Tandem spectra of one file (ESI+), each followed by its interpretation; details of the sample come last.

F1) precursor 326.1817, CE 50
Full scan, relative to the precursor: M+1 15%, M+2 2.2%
75.055/4, 83.060/6 "C4H7N2+", 86.096/20 "C5H12N+", 93.045/4 "C5H5N2+", 95.060/12 "C5H7N2+", 110.071/100 "C5H8N3+", 122.071/30 "C6H8N3+", 134.071/4 "C7H8N3+", 143.118/10 "C7H15N2O+", 150.066/6 "C7H8N3O+", 156.077/40 "C6H10N3O2+", 167.093/19 "C7H11N4O+", 178.061/17 "C8H8N3O2+", 195.087/17 "C8H11N4O2+", 269.161/3
Call: Tentatively CCC(C)C(NC(=O)CN)C(=O)NC(Cc1cnc[nH]1)C(=O)O or a related isomer (C14H23N5O4, [M+H]+). Class: Polypeptides. (p = 0.52). tR 623 s.
Chance of each structure for C14H23N5O4 [M+H]+: CCC(C)C(NC(=O)CN)C(=O)NC(Cc1cnc[nH]1)C(=O)O (0.38); CC(C)CC(NC(=O)CN)C(=O)NC(Cc1cnc[nH]1)C(=O)O (0.05); not listed (0.57)

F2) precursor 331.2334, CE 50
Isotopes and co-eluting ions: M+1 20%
70.065/13 "C4H8N+", 84.081/100 "C5H10N+", 86.096/13 "C5H12N+", 129.102/34 "C6H13N2O+", 197.165/6 "C11H21N2O+", 224.176/3
Call: Tentatively Lys-Leu-Ala, CC(C)CC(NC(=O)C(N)CCCCN)C(=O)NC(C)C(=O)O or a related isomer (C15H30N4O4, [M+H]+). (p = 0.51). tR 623 s.
Chance of each structure for C15H30N4O4 [M+H]+: Lys-Ile-Ala, CCC(C)C(NC(=O)C(N)CCCCN)C(=O)NC(C)C(=O)O (0.18); Lys-Leu-Ala, CC(C)CC(NC(=O)C(N)CCCCN)C(=O)NC(C)C(=O)O (0.04); not listed (0.78)

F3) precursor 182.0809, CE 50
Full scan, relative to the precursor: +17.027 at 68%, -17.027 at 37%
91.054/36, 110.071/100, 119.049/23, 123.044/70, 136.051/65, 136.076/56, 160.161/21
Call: The ion is C9H12NO3+. tR 623 s.

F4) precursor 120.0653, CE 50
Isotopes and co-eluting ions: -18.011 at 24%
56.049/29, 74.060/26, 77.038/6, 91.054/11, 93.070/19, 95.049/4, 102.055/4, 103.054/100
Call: The ion is C4H10NO3+. tR 624 s.

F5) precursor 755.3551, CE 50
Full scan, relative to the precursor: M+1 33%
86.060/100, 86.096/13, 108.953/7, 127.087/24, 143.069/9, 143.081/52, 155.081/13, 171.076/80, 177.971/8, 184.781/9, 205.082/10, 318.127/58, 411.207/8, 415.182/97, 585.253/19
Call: Fragments with one fitting formula: 171.076 C7H11N2O3+, 155.081 C7H11N2O2+, 127.087 C6H11N2O+, 86.096 C5H12N+, 86.060 C4H8NO+. Candidate ion formulas, none certain: C31H55N4O17+ (80% of fragment height). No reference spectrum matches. tR 624 s.

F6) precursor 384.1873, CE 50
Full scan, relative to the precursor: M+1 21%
83.060/5 "C4H7N2+", 86.096/20 "C5H12N+", 93.045/6 "C5H5N2+", 95.060/6 "C5H7N2+", 110.071/100 "C5H8N3+", 156.077/39 "C6H10N3O2+", 178.134/6 "C10H16N3+", 201.123/5 "C9H17N2O3+", 223.155/9 "C11H19N4O+"
Call: Tentatively CC(C)CC(NC(=O)C(N)Cc1cnc[nH]1)C(=O)NC(CC(=O)O)C(=O)O or a related isomer (C16H25N5O6, [M+H]+). Class: Polypeptides. (p = 0.52). tR 624 s.
Chance of each structure for C16H25N5O6 [M+H]+: CC(C)CC(NC(=O)C(N)Cc1cnc[nH]1)C(=O)NC(CC(=O)O)C(=O)O (0.11); CCC(C)C(NC(=O)C(N)Cc1cnc[nH]1)C(=O)NC(CC(=O)O)C(=O)O (0.06); not listed (0.83)

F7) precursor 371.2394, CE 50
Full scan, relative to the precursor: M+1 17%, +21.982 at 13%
60.055/7, 70.065/100 "C4H8N+", 72.081/13 "C4H10N+", 116.071/6 "C5H10NO2+", 158.093/6 "C6H12N3O2+", 169.134/12 "C9H17N2O+", 175.119/22 "C6H15N4O2+", 187.111/3, 197.129/4, 354.213/4, 371.240/13 "C16H31N6O4+ precursor"
Call: Tentatively prolylvalylarginine, CC(C)C(NC(=O)C1CCCN1)C(=O)NC(CCCN=C(N)N)C(=O)O or a related isomer (C16H30N6O4, [M+H]+). Class: Polypeptides. (p = 0.66). tR 624 s.
Chance of each structure for C16H30N6O4 [M+H]+: prolylvalylarginine, CC(C)C(NC(=O)C1CCCN1)C(=O)NC(CCCN=C(N)N)C(=O)O (0.66); not listed (0.34)

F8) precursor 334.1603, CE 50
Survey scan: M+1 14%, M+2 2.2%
55.054/7 "C4H7+", 56.049/4, 60.044/43 "C2H6NO+", 60.926/3, 70.029/5 "C3H4NO+", 72.081/100 "C4H10N+", 74.060/4, 84.044/15 "C4H6NO+", 86.097/8 "C5H12N+", 87.055/12 "C3H7N2O+", 102.055/5 "C4H8NO2+", 114.091/16 "C6H12NO+", 130.050/8 "C5H8NO3+", 148.060/11 "C5H10NO4+", 157.062/4, 159.113/78 "C7H15N2O2+", 162.069/3
Call: Tentatively Ser-Val-Glu, CC(C)C(NC(=O)C(N)CO)C(=O)NC(CCC(=O)O)C(=O)O or a related isomer (C13H23N3O7, [M+H]+). Class: Polypeptides. (p = 0.58). tR 625 s.
Chance of each structure for C13H23N3O7 [M+H]+: Ser-Val-Glu, CC(C)C(NC(=O)C(N)CO)C(=O)NC(CCC(=O)O)C(=O)O (0.58); not listed (0.42)

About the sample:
Organism: Escherichia coli
Mass spectrometer: Thermo Orbitrap Exploris 240
Sample metadata: strain: clinical isolate; dose: 4x MIC; material: culture supernatant; time: 2 h; treatment: 4MIC CZA - 0MIC TGC; sample source: E coli bacteria medium supernatant
Title: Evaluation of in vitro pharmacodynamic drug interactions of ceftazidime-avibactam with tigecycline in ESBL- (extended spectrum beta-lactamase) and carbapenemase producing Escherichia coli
